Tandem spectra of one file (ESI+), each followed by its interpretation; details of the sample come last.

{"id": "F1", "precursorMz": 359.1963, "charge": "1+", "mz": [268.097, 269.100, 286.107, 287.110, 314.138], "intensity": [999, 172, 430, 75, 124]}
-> Best ion formula, uncertain: C20H27N2O4+. Much of the strong signal is not assigned to this ion. Retention 4.7 min.

{"id": "F2", "precursorMz": 194.1176, "charge": "1+", "mz": [58.066, 89.060, 107.049, 107.960, 108.961, 109.959, 135.044, 136.048, 151.950, 153.948, 169.960, 171.959, 177.164, 194.118], "intensity": [165, 25, 20, 91, 18, 91, 471, 39, 25, 22, 17, 18, 29, 999], "ion": ["C3H8N+", "", "C7H7O+ (loss of C4H9NO)", "", "", "", "C8H7O2+ (loss of C3H9N)", "", "", "", "", "", "", "precursor"]}
-> Likely formula C11H15NO2 ([M+H]+, ion C11H16NO2+). Class: Benzene and substituted derivatives. Retention 4.8 min.

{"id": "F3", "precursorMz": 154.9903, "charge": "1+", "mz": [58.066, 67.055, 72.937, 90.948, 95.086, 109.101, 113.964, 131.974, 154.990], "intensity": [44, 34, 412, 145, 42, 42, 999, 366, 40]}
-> Reads as inorganic or metal-containing ion. Retention 4.8 min.

{"id": "F4", "precursorMz": 239.0896, "charge": "1+", "mz": [56.965, 57.070, 59.050, 69.070, 84.960, 89.060, 103.076, 105.033, 109.101, 121.101, 133.086, 135.878, 163.075, 193.001, 198.186, 213.014, 215.779, 239.089], "intensity": [55, 34, 170, 29, 49, 179, 55, 244, 31, 41, 51, 30, 202, 38, 140, 28, 41, 999], "ion": ["", "C4H9+", "C3H7O+", "C5H9+", "", "C4H9O2+", "C5H11O2+", "C7H5O+", "C8H13+", "C9H13+", "C6H13O3+", "", "C10H11O2+ (loss of H5NaO3)", "", "", "", "", "precursor"]}
-> [M+Na]+ of C10H16O5; best candidate, uncertain: Lactone G (AA-DEG), O=C1CCCCC(=O)OCCOCCO1. This ion alone may not settle the call. Retention 4.8 min.

{"id": "F5", "precursorMz": 314.1382, "charge": "1+", "mz": [267.085, 268.097, 269.100, 285.095, 286.107, 287.110], "intensity": [52, 999, 187, 40, 428, 78], "ion": ["", "C16H14NO3+ (loss of C2H6O)", "", "", "C16H16NO4+ (loss of C2H4)", ""]}
-> [M+H]+ of C18H19NO4; best candidate, uncertain: Coumarin 314, CCOC(=O)c1cc2cc3c4c(c2oc1=O)CCCN4CCC3. Class: Coumarins and derivatives. Retention 4.8 min.
Possible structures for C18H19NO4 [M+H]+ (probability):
Coumarin 314, CCOC(=O)c1cc2cc3c4c(c2oc1=O)CCCN4CCC3 0.52
not listed 0.48

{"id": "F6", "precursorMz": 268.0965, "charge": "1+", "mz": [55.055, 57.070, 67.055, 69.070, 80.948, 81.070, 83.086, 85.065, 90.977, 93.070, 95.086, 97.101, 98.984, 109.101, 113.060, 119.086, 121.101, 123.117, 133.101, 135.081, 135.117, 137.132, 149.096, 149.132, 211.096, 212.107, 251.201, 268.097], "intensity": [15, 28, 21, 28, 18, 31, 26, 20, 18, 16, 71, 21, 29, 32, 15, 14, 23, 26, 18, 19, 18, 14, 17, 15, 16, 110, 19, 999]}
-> Ion formula C16H14NO3+; adduct and structure open. This scan alone may not settle the call. Retention 4.9 min.

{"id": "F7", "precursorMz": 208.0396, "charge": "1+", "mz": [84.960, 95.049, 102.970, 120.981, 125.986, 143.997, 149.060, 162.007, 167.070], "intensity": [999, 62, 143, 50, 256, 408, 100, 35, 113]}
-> Reads as inorganic or metal-containing ion. Retention 4.9 min.

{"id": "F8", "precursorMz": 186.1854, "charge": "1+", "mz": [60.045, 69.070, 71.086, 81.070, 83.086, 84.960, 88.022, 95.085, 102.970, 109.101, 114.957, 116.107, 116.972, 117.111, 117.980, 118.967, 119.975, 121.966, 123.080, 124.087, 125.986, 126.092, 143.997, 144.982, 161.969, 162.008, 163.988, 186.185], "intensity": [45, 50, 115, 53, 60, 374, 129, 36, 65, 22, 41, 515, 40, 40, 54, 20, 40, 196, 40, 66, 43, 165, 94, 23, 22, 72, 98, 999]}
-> Likely formula C11H23NO ([M+H]+, ion C11H24NO+). Retention 4.9 min.

{"id": "F9", "precursorMz": 171.1496, "charge": "1+", "mz": [55.055, 69.070, 72.045, 81.070, 83.086, 88.953, 89.071, 89.940, 93.070, 97.101, 100.112, 106.963, 107.086, 107.951, 109.959, 111.044, 111.080, 125.060, 125.096, 125.961, 126.092, 128.951, 130.958, 130.967, 146.961, 148.978, 153.091, 171.149], "intensity": [115, 159, 439, 60, 204, 208, 711, 38, 38, 30, 30, 35, 64, 77, 31, 34, 37, 29, 54, 62, 71, 220, 30, 178, 170, 541, 66, 999], "ion": ["C4H7+", "C5H9+", "C3H6NO+ (loss of C6H13N)", "C6H9+ (loss of C3H10N2O)", "C6H11+ (loss of C3H8N2O)", "", "C3H9N2O+ (loss of C6H10)", "", "C7H9+ (loss of C2H10N2O)", "C7H13+ (loss of C2H6N2O)", "C6H14N+ (loss of C3H5NO)", "", "C8H11+ (loss of CH8N2O)", "", "", "", "C7H11O+ (loss of C2H8N2)", "", "C8H13O+ (loss of CH6N2)", "", "C7H12NO+ (loss of C2H7N)", "", "", "", "", "", "", "precursor"]}
-> Likely formula C9H18N2O ([M+H]+, ion C9H19N2O+). Retention 4.9 min.

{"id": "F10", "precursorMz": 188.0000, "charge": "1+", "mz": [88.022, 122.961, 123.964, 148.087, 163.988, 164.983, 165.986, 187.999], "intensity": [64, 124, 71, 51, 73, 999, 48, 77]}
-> Reads as inorganic or metal-containing ion. Retention 4.9 min.

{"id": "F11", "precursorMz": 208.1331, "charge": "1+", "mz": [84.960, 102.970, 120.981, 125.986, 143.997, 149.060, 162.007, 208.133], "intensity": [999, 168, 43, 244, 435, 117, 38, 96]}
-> Best ion formula, uncertain: C12H18NO2+. Much of the strong signal is not assigned to this ion. Retention 4.9 min.

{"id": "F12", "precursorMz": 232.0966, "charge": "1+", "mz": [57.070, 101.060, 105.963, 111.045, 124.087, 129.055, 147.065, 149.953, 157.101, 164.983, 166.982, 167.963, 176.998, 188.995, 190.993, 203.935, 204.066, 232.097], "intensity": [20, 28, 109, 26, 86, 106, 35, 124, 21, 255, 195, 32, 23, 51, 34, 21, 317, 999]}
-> Mass differences fit C2H4 to 204.066. Low-mass fragments fit 157.101 C12H13+, 57.070 C4H9+. No formula scored well. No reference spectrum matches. Retention 4.9 min.

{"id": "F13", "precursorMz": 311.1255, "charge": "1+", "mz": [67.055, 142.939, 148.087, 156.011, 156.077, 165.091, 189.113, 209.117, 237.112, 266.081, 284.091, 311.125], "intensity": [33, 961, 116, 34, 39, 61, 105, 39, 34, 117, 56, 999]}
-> Best ion formula, uncertain: C11H23N2O6S+. The call may need more than this one scan. Retention 5.0 min.

{"id": "F14", "precursorMz": 235.1694, "charge": "1+", "mz": [55.055, 57.070, 59.050, 60.081, 83.086, 89.060, 95.086, 101.059, 101.096, 107.070, 107.960, 109.101, 109.959, 126.056, 145.122, 147.117, 149.059, 151.950, 163.133, 177.055, 177.090, 179.107, 193.132, 195.102, 217.107, 217.196, 219.195, 235.169], "intensity": [101, 349, 24, 21, 27, 373, 34, 19, 160, 108, 19, 32, 29, 21, 124, 20, 26, 34, 98, 134, 31, 224, 25, 34, 118, 78, 215, 999], "ion": ["C4H7+", "C4H9+", "C3H7O+", "", "C6H11+", "", "C7H11+", "C5H9O2+", "C6H13O+", "", "", "C8H13+", "", "", "C8H17O2+ (loss of C7H6)", "C11H15+ (loss of C4H8O2)", "C9H9O2+ (loss of C6H14)", "", "", "", "C11H13O2+ (loss of C4H10)", "C11H15O2+ (loss of C4H8)", "", "", "", "", "", "precursor"]}
-> Likely formula C15H22O2 ([M+H]+, ion C15H23O2+). Retention 5.0 min.
Possible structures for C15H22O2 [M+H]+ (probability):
3,5-Ditert-butyl-4-hydroxybenzaldehyde, CC(C)(C)c1cc(C=O)cc(C(C)(C)C)c1O 0.10
3,5-Di-tert-butylsalicylaldehyde, CC(C)(C)c1cc(C=O)c(O)c(C(C)(C)C)c1 0.07
not listed 0.83

{"id": "F15", "precursorMz": 278.1898, "charge": "1+", "mz": [57.070, 58.065, 80.948, 84.081, 90.977, 91.054, 105.070, 117.070, 149.023, 155.086, 156.012, 179.086, 191.086, 192.089, 204.043, 205.101, 218.109, 233.132, 234.136, 235.170, 236.173, 278.190], "intensity": [149, 42, 104, 65, 22, 254, 245, 239, 551, 56, 17, 34, 135, 21, 20, 51, 40, 335, 87, 40, 18, 999], "ion": ["C4H9+", "C3H8N+", "", "C5H10N+", "", "C7H7+", "C8H9+", "C9H9+", "", "C12H11+", "", "C14H11+ (loss of C6H13N)", "C15H11+ (loss of C5H13N)", "", "", "C16H13+ (loss of C4H11N)", "", "C18H17+ (loss of C2H7N)", "", "", "", "precursor"]}
-> Ion formula C20H24N+; adduct and structure open. Class: Dibenzocycloheptenes. Retention 5.0 min.

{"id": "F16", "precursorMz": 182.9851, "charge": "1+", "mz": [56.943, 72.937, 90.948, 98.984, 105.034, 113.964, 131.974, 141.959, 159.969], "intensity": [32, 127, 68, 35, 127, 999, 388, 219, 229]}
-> Reads as inorganic or metal-containing ion. Retention 5.0 min.

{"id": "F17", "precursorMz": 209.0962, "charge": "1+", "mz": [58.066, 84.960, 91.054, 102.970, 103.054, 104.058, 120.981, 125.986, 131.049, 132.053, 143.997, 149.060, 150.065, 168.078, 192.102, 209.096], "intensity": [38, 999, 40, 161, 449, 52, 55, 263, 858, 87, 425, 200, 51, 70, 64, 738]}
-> Probably not a sample metabolite as such: calcium adduct ion, CaC9H17N2O+. Retention 5.0 min.

{"id": "F18", "precursorMz": 277.1800, "charge": "1+", "mz": [57.070, 84.081, 91.054, 105.070, 117.070, 147.044, 148.047, 155.085, 165.055, 166.058, 191.086, 203.106, 218.109, 221.117, 222.121, 233.133, 235.170, 277.179], "intensity": [519, 52, 153, 144, 120, 649, 59, 34, 999, 90, 84, 185, 32, 469, 62, 232, 52, 81], "ion": ["C4H9+", "", "C7H7+", "C8H9+", "C9H9+", "C9H7O2+", "", "", "C9H9O3+", "", "", "C13H15O2+ (loss of C4H10O)", "", "C13H17O3+ (loss of C4H8)", "", "", "C15H23O2+ (loss of C2H2O)", "precursor"]}
-> [M+H]+ of C17H24O3; best candidate, uncertain: 3,5-Di-tert-butyl-4-hydroxycinnamic acid, (E)-, CC(C)(C)c1cc(C=CC(=O)O)cc(C(C)(C)C)c1O. Class: Cinnamic acids and derivatives. Retention 5.1 min.
Possible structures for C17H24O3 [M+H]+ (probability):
3,5-Di-tert-butyl-4-hydroxycinnamic acid, (E)-, CC(C)(C)c1cc(C=CC(=O)O)cc(C(C)(C)C)c1O 0.70
6,8-ditert-butyl-2-hydroxy-2,3-dihydrochromen-4-one, CC(C)(C)c1cc2c(c(C(C)(C)C)c1)OC(O)CC2=O 0.04
not listed 0.26

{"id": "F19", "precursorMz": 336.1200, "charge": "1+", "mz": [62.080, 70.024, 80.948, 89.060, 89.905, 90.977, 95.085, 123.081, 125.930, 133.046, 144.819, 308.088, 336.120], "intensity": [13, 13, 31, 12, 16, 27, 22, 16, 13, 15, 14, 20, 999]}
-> Ion formula C18H19NNaO4+; adduct and structure open. This ion alone may not settle the call. Retention 5.1 min.

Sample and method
Instrument: Q Exactive
Run type: standard
Material: sulfa drug standard mix (sulfamethazine, sulfamethizole, sulfachloropyridazine, amitriptyline, coumarin 314)
Project: ONR RatStudy
MassIVE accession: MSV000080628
